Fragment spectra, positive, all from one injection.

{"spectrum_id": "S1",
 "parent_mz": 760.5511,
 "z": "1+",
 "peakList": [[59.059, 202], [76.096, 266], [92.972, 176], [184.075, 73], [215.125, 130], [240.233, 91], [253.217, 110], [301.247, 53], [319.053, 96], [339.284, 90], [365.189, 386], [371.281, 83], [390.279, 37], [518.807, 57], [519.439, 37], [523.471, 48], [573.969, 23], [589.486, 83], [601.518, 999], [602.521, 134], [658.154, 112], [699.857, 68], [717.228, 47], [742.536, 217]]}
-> Neutral losses: H2O to 742.536. Fragments with one fitting formula: 59.059 C2H7N2+. No confident formula. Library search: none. Retention time: 5.4 min. CE 20.

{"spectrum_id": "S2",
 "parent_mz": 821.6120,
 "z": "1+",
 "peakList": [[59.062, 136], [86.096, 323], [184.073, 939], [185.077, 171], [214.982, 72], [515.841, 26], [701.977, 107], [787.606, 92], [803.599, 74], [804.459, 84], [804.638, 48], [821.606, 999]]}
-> Fragments with one fitting formula: 86.096 C5H12N+, 59.062 C2H7N2+. No confident formula. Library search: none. Retention time: 5.6 min. CE 20.

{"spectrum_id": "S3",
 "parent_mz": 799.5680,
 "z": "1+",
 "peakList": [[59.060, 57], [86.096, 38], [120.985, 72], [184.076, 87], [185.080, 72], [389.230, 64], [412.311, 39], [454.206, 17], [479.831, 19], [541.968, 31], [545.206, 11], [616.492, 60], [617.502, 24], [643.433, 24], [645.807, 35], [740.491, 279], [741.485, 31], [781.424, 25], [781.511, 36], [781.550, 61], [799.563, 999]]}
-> Neutral losses: H2O to 781.550, C3H9N to 740.491. Fragments with one fitting formula: 86.096 C5H12N+, 59.060 C2H7N2+. No confident formula. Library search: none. Retention time: 5.2 min. CE 20.

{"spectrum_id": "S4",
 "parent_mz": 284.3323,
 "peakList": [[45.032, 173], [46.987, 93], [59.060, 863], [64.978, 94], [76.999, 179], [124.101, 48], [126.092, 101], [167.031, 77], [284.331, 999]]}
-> Fragments with one fitting formula: 59.060 C2H7N2+, 45.032 C2H5O+. No confident formula. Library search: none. Retention time: 5.6 min. CE 20.

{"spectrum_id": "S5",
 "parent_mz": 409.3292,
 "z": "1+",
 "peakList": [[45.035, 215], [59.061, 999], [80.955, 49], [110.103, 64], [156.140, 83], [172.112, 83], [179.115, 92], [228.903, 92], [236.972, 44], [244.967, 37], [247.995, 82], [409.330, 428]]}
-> Fragments with one fitting formula: 59.061 C2H7N2+, 45.035 C2H5O+. Formula candidates: C21H41N6O2+ 0.14. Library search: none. Retention time: 5.1 min. CE 20.

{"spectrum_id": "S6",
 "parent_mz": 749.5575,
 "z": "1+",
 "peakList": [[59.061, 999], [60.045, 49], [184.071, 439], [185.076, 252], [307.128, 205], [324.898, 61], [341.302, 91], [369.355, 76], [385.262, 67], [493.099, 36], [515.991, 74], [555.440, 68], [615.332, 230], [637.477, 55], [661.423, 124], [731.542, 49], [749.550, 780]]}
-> Fragments with one fitting formula: 59.061 C2H7N2+. Formula candidates: C43H78N2O6P+ 0.10. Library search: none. Retention time: 5.2 min. CE 20.

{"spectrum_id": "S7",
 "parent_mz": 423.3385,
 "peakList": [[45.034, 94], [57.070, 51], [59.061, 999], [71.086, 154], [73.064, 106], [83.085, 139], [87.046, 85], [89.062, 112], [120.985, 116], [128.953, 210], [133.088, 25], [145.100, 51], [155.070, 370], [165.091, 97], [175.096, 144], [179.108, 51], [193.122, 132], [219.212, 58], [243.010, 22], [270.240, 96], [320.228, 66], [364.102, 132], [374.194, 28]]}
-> Fragments with one fitting formula: 83.085 C6H11+, 71.086 C5H11+, 59.061 C2H7N2+, 57.070 C4H9+, 45.034 C2H5O+. No confident formula. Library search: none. Retention time: 5.1 min. CE 20.

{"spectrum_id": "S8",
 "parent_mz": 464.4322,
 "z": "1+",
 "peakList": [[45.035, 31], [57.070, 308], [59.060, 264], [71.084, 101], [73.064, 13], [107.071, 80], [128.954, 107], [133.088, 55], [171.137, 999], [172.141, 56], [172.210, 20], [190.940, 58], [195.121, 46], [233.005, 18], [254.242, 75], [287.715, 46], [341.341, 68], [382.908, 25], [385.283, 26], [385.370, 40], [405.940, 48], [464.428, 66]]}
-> Fragments with one fitting formula: 71.084 C5H11+, 59.060 C2H7N2+, 57.070 C4H9+. No confident formula. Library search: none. The spectrum may be mixed. Retention time: 5.2 min. CE 20.

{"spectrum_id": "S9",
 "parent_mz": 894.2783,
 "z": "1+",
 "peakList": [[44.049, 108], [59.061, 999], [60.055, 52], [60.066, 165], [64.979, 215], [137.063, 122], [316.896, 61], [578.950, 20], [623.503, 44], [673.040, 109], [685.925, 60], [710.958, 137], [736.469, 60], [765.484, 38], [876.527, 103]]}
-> Fragments with one fitting formula: 59.061 C2H7N2+, 44.049 C2H6N+. No confident formula. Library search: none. Retention time: 5.5 min. CE 20.

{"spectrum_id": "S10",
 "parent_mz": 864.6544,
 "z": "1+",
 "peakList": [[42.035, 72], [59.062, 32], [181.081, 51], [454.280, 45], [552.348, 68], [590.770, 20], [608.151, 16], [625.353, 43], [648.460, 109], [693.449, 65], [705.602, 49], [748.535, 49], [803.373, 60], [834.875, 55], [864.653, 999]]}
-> Fragments with one fitting formula: 59.062 C2H7N2+, 42.035 C2H4N+. No confident formula. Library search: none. Retention time: 6.2 min. CE 20.

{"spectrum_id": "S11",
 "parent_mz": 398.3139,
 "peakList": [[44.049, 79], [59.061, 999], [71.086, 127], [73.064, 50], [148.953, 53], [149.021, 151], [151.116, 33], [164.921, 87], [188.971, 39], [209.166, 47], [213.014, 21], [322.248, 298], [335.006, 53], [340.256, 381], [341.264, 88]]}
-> Fragments with one fitting formula: 71.086 C5H11+, 59.061 C2H7N2+, 44.049 C2H6N+. Formula candidates: C20H40N5O3+ 0.30. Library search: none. Retention time: 5.3 min. CE 20.

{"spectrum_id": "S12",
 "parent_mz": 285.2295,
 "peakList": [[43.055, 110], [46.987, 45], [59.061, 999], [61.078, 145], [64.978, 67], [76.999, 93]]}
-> Fragments with one fitting formula: 59.061 C2H7N2+, 43.055 C3H7+. Formula candidates: C19H29N2+ 0.10. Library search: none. Retention time: 5.4 min. CE 20.

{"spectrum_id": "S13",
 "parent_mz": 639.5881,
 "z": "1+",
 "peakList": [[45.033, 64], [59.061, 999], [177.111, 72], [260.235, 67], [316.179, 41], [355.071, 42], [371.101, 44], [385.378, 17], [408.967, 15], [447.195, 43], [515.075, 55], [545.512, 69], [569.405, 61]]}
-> Fragments with one fitting formula: 59.061 C2H7N2+, 45.033 C2H5O+. No confident formula. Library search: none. Retention time: 5.1 min. CE 20.

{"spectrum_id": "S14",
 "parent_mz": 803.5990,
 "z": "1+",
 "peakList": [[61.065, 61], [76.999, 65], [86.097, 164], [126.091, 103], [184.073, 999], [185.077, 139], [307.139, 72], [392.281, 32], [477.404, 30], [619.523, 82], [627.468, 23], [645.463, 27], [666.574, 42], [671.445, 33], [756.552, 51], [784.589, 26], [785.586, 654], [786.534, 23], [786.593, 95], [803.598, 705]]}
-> Neutral losses: H2O to 785.586. Fragments with one fitting formula: 86.097 C5H12N+, 61.065 C3H9O+. No confident formula. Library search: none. Retention time: 5.4 min. CE 20.

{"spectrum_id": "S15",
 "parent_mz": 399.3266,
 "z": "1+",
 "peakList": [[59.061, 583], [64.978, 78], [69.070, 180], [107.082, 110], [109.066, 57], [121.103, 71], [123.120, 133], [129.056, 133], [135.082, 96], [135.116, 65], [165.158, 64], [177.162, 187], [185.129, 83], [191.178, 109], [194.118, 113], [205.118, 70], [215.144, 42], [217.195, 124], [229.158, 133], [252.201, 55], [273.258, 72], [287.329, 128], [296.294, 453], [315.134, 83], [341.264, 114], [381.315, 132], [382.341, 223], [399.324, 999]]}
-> Best ion formula, uncertain: C27H43O2+. Retention time: 5.5 min. CE 20.

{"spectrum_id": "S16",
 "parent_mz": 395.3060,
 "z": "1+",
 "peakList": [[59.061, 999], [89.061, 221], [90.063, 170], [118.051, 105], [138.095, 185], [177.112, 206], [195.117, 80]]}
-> Fragments with one fitting formula: 89.061 C4H9O2+, 59.061 C2H7N2+. No confident formula. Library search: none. Retention time: 5.2 min. CE 20.

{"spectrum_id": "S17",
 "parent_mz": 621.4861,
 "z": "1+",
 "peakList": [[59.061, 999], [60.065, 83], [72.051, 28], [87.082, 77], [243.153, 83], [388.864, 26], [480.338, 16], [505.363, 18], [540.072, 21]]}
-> Fragments with one fitting formula: 87.082 C5H11O+, 59.061 C2H7N2+. No confident formula. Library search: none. Retention time: 5.2 min. CE 20.

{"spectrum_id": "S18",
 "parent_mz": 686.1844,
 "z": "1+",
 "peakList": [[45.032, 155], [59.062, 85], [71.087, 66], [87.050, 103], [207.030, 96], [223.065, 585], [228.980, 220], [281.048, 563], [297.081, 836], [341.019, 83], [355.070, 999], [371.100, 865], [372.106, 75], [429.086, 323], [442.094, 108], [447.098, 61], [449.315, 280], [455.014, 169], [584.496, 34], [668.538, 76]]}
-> Fragments with one fitting formula: 71.087 C5H11+, 59.062 C2H7N2+, 45.032 C2H5O+. No confident formula. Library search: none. Retention time: 5.6 min. CE 20.

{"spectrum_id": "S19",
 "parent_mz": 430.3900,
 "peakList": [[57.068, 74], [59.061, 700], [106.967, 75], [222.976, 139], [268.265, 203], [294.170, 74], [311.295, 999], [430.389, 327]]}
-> Fragments with one fitting formula: 59.061 C2H7N2+, 57.068 C4H9+. No confident formula. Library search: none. Retention time: 6.2 min. CE 20.

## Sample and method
Organism listed for the study: Mesocricetus auratus
Mass spectrometer: Agilent 6545 QTOF
Study design: Untargeted lipidomics of Syrian hamster brain across hibernation stages: torpor, arousal and euthermic control. The study uses iterative MS/MS to annotate brain lipids and re-identify a methylated lysophosphatidic acid that increases in torpor.
Run details: chromatography: Reversed phase; Agilent InfinityLab Poroshell 120 EC-C18 (100 x 3mm,2.7um); material: Brain
Dataset: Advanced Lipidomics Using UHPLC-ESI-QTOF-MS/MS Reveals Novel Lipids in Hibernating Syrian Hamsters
